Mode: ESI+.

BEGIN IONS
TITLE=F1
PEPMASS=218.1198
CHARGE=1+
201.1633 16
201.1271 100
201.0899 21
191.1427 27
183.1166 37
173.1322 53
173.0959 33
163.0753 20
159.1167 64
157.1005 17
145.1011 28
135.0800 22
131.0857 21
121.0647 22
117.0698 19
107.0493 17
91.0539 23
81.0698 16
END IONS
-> Small ions: 81.0698 C6H9+. Observed at 629 s.

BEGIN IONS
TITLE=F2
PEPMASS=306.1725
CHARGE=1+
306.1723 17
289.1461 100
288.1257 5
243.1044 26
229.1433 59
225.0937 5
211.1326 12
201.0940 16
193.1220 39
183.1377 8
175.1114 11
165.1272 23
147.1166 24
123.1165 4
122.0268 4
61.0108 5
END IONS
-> Candidate ion formulas, none certain: C14H28NO4S+ (score 0.88, explains 94%). Assuming C14H28NO4S+: assigned ions: 289.1461 C14H25O4S+, 243.1044 C12H19O3S+, 229.1433 C12H21O4+, 225.0937 C12H17O2S+, 211.1326 C12H19O3+, 201.0940 C10H17O2S+, 193.1220 C12H17O2+, 183.1377 C11H19O2+, 175.1114 C12H15O+, 165.1272 C11H17O+, 147.1166 C11H15+, 61.0108 C2H5S+. Precursor loses NH3 to 289.1461. Observed at 637 s.

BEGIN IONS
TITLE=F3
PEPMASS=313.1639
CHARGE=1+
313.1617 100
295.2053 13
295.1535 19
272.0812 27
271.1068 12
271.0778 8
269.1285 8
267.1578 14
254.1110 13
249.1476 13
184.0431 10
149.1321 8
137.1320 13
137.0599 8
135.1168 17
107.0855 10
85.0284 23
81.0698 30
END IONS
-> Precursor loses H2O to 295.1535, CH2O2 to 267.1578, CH2O2 + H2O to 249.1476, C6H8O6 to 137.1320. Small ions: 149.1321 C11H17+, 137.1320 C10H17+, 137.0599 C8H9O2+, 135.1168 C10H15+, 107.0855 C8H11+, 85.0284 C4H5O2+, 81.0698 C6H9+. Observed at 632 s.

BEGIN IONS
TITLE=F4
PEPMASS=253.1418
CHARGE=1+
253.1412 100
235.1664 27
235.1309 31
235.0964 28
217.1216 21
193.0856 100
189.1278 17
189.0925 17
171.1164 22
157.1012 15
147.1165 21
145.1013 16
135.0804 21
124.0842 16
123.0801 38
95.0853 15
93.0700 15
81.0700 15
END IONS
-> Precursor loses H2O to 235.1309, 2 H2O to 217.1216. Small ions: 147.1165 C11H15+, 145.1013 C11H13+, 135.0804 C9H11O+, 123.0801 C8H11O+, 95.0853 C7H11+, 93.0700 C7H9+, 81.0700 C6H9+. Observed at 626 s.

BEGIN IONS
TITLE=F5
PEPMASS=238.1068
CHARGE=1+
238.1072 9 C12H16NO4+ (precursor)
220.0966 4 C12H14NO3+
196.0964 12 C10H14NO3+
192.1015 79 C11H14NO2+
179.0700 16 C10H11O3+
166.0859 14 C9H12NO2+
164.0703 5 C9H10NO2+
150.0911 46 C9H12NO+
149.0416 4
120.0806 100 C8H10N+
END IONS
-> C12H16NO4+; most likely C12H15NO4 as [M+H]+. No structure assigned. Likely class: Carboxylic acids and derivatives. Observed at 632 s.
Ranked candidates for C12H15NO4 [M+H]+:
N-lactoyl-phenylalanine, CC(O)C(=O)NC(Cc1ccccc1)C(=O)O, p=21%
something else, p=79%

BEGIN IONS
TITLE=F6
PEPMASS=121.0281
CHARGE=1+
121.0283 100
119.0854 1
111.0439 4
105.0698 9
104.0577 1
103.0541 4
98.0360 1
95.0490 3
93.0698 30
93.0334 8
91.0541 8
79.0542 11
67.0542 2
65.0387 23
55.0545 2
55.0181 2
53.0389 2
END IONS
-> Ion formula C7H5O2+; adduct and structure open. Observed at 628 s.

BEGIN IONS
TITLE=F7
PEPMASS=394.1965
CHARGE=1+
279.1703 3
263.1017 16 C13H15N2O4+
262.0751 21
235.1071 100 C12H15N2O3+
218.1178 3
218.0814 10 C12H12NO3+
201.1234 5 C9H17N2O3+
189.1019 3
132.1020 5 C6H14NO2+
120.0806 35 C8H10N+
86.0962 8 C5H12N+
END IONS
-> C19H28N3O6+; most likely C19H27N3O6 as [M+H]+. No structure assigned. Observed at 622 s.
Ranked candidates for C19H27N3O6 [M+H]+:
Asp-Phe-Leu, CC(C)CC(NC(=O)C(Cc1ccccc1)NC(=O)C(N)CC(=O)O)C(=O)O, p=11%
Asp-Phe-Ile, CCC(C)C(NC(=O)C(Cc1ccccc1)NC(=O)C(N)CC(=O)O)C(=O)O, p=8%
something else, p=81%

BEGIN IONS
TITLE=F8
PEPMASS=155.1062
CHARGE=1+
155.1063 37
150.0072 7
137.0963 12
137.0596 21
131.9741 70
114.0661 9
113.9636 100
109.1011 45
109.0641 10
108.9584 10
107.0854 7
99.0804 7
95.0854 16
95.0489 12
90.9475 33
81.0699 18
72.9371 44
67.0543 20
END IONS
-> C9H15O2+; most likely C9H14O2 as [M+H]+. No structure assigned. Some main peaks are unassigned, so the spectrum may be mixed. Observed at 638 s.

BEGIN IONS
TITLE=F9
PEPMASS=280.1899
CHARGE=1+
280.1898 100 C16H26NO3+ (precursor)
262.1794 91 C16H24NO2+
262.1478 6
262.1060 3
239.0883 23
201.1267 11 C14H17O+
135.0438 27 C8H7O2+
110.0962 6 C7H12N+
58.0653 43 C3H8N+ dimethyliminium
END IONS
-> [M+H]+ of C16H25NO3, probably Tramadol N-Oxide, COc1cccc(C2(O)CCCCC2C[N+](C)(C)[O-])c1. Likely class: Phenol ethers. Observed at 620 s.
Ranked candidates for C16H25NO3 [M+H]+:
Tramadol N-Oxide, COc1cccc(C2(O)CCCCC2C[N+](C)(C)[O-])c1, p=78%
C[N+](C)([O-])CC(c1ccc(O)cc1)C1(O)CCCCC1, p=4%
something else, p=18%

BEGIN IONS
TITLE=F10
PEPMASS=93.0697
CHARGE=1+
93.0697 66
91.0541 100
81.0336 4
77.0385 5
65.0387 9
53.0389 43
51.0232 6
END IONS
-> Ion formula C7H9+; adduct and structure open. Observed at 619 s.

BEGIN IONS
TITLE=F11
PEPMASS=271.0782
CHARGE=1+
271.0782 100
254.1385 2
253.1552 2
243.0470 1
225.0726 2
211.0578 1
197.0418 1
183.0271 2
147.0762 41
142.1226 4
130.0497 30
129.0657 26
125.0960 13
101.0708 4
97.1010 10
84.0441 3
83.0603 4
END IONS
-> Ion formula C10H16NaO7+; adduct and structure open. This scan alone may not settle the call. Observed at 635 s.

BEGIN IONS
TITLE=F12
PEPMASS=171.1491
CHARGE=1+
171.1490 100 C9H19N2O+ (precursor)
153.1271 22
153.0696 19
143.0854 52
135.1167 24
129.0697 12
128.0618 23
111.1167 8 C8H15+
107.0855 9 C8H11+
97.0646 10 C6H9O+
95.0855 13 C7H11+
93.0698 8 C7H9+
89.0708 49 C3H9N2O+
83.0854 16 C6H11+
81.0697 8 C6H9+
72.0443 26 C3H6NO+
69.0699 31 C5H9+
55.0544 7 C4H7+
END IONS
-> C9H19N2O+; most likely C9H18N2O as [M+H]+. No structure assigned. Observed at 636 s.
Ranked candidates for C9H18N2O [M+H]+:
3-Cyclohexyl-1,1-dimethylurea, CN(C)C(=O)NC1CCCCC1, p=30%
something else, p=70%

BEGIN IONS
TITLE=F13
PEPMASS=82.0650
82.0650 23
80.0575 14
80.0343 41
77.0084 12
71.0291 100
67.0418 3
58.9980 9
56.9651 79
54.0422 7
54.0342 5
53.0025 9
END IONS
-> Ion formula C5H8N+; adduct and structure open. Another ion of the same compound would help confirm this. Some main peaks are unassigned, so the spectrum may be mixed. Observed at 634 s.

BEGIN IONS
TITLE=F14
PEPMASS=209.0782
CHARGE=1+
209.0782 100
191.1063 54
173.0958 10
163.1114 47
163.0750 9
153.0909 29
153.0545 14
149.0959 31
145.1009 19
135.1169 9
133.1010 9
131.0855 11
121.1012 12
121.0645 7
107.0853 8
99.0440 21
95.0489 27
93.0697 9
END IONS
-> Tentative composition C9H14NaO4+. Observed at 627 s.

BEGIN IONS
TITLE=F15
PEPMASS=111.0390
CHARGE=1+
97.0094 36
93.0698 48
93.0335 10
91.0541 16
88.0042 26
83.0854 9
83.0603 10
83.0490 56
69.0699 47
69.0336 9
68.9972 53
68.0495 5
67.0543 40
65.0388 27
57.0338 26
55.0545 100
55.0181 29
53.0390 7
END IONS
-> Unknown. Observed at 637 s.

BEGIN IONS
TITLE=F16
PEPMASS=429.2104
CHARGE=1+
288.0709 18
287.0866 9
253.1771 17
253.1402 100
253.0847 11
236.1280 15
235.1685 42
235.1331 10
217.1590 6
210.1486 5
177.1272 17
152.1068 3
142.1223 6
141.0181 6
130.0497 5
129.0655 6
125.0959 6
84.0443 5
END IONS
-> Small ions: 142.1223 C8H16NO+, 141.0181 C6H5O4+, 130.0497 C5H8NO3+, 129.0655 C5H9N2O2+, 125.0959 C8H13O+, 84.0443 C4H6NO+. Observed at 624 s.

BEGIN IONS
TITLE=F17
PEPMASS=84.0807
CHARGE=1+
84.0807 57 C5H10N+ (precursor)
74.9375 15
56.0498 100 C3H6N+
END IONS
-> C5H10N+; most likely C5H9N as [M+H]+. No structure assigned. This scan alone may not settle the call. Observed at 637 s.

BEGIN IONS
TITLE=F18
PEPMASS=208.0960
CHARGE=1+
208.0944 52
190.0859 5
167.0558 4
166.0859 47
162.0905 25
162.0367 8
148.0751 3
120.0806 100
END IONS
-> Candidate ion formulas, none certain: C11H14NO3+ (score 0.94, explains 58%). Top candidate: [M+H]+ of C11H13NO3. Assuming C11H14NO3+: fragments: 190.0859 C11H12NO2+, 166.0859 C9H12NO2+, 162.0905 C10H12NO+, 120.0806 C8H10N+. Precursor loses C2H2O to 166.0859, CH2O2 to 162.0905. Observed at 625 s.

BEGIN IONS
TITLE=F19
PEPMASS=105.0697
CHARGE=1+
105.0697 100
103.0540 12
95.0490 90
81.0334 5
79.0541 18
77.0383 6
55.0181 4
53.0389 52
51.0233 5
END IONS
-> Ion formula C8H9+; adduct and structure open. Observed at 640 s.

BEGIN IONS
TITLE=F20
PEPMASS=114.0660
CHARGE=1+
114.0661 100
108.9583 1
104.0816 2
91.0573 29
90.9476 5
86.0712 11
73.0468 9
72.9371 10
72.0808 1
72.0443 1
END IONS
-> Tentative composition C4H8N3O+. This spectrum alone may not be enough to confirm it. Observed at 638 s.

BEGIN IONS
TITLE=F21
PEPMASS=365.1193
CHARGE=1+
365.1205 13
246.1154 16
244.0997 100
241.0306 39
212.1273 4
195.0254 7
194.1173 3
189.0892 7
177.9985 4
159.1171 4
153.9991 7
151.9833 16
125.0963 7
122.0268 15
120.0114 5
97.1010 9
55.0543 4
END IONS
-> Ion formula C16H22NaO8+; adduct and structure open. This scan alone may not settle the call. Some main peaks are unassigned, so the spectrum may be mixed. Observed at 627 s.

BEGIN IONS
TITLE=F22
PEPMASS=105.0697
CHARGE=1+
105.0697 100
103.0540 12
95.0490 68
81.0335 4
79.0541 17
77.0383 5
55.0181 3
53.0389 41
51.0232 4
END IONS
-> Ion formula C8H9+; adduct and structure open. Observed at 620 s.

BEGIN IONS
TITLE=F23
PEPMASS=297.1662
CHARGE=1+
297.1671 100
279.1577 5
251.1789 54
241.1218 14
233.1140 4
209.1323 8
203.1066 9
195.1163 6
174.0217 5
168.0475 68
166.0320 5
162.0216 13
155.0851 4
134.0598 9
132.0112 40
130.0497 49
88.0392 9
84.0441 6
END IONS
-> Tentative composition C14H26NaO5+. This spectrum alone may not be enough to confirm it. Some main peaks are unassigned, so the spectrum may be mixed. Observed at 618 s.

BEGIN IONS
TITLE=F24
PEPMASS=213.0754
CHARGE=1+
195.1379 46
195.1002 65
169.0856 35 C9H13O3+
153.0912 51
149.1327 55
149.0959 51
135.1168 74
135.0803 49 C9H11O+
121.1011 40
119.0854 44
107.0855 46 C8H11+
99.0804 45 C6H11O+
95.0854 36 C7H11+
93.0697 62 C7H9+
88.0755 34
85.0283 100 C4H5O2+
81.0698 43 C6H9+
67.0543 43 C5H7+
END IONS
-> Tentative composition C10H13O5+. Observed at 633 s.

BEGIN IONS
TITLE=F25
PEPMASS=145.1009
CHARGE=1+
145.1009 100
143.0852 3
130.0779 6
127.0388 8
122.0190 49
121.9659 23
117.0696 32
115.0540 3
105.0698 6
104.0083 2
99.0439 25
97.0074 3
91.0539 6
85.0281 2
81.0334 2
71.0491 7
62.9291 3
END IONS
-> Ion formula C11H13+; adduct and structure open. Observed at 622 s.

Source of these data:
Organism: Homo sapiens
Sample metadata: method: LC-MS/MS positive, data-dependent MS2 setting IE2; material: urine; treatment: smokers
Data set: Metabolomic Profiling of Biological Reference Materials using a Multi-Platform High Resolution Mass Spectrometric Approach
